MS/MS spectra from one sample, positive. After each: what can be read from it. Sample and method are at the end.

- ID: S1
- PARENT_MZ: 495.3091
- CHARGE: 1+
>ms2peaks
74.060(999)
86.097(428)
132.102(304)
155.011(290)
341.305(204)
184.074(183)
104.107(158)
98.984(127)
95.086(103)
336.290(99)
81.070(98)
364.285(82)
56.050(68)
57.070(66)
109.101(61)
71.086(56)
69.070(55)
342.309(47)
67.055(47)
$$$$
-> Small ions: 132.102 C6H14NO2+, 109.101 C8H13+, 104.107 C5H14NO+, 95.086 C7H11+, 86.097 C5H12N+, 81.070 C6H9+, 74.060 C3H8NO+, 71.086 C5H11+, 69.070 C5H9+, 57.070 C4H9+, 56.050 C3H6N+. Formula: undetermined. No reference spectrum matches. tR 6.0 min.

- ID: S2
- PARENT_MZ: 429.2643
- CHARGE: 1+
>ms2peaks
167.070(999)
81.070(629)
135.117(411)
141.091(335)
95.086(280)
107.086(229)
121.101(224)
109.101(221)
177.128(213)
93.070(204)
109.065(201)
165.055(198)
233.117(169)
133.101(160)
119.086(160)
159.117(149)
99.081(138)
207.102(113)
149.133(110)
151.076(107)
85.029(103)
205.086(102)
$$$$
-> Best ion formula, uncertain: C26H37O5+. This spectrum alone may not be enough to confirm it. tR 6.0 min.
Fragment ions: 81.070: C6H9+; 85.029: C4H5O2+; 93.070: C7H9+; 95.086: C7H11+; 99.081: C6H11O+; 107.086: C8H11+; 109.065: C7H9O+; 109.101: C8H13+; 119.086: C9H11+; 133.101: C10H13+; 135.117: C10H15+; 141.091: C8H13O2+; 149.133: C11H17+; 151.076: C9H11O2+; 159.117: C12H15+; 165.055: C9H9O3+; 167.070: C9H11O3+; 177.128: C12H17O+; 205.086: C12H13O3+; 207.102: C12H15O3+; 233.117: C14H17O3+

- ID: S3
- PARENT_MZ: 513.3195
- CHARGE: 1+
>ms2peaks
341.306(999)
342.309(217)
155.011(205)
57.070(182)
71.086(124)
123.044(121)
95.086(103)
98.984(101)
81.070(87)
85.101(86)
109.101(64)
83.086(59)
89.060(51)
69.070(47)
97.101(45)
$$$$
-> Probably LPG 18:0, C24H49O9P, as [M+H]+. tR 6.0 min.
Fragment ions: 57.070: C4H9+; 69.070: C5H9+; 71.086: C5H11+; 81.070: C6H9+; 83.086: C6H11+; 85.101: C6H13+; 89.060: C4H9O2+; 95.086: C7H11+; 97.101: C7H13+; 98.984: H4O4P+; 109.101: C8H13+; 123.044: C7H7O2+; 155.011: C3H8O5P+; 341.306: C21H41O3+

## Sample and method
Species: Mus musculus
MS platform: Q Exactive
Material: feces
Method: C18 positive mode DDA Q Exactive
Study: Maternal Infant Mouse Antibiotics
Tags: antibiotics, milk
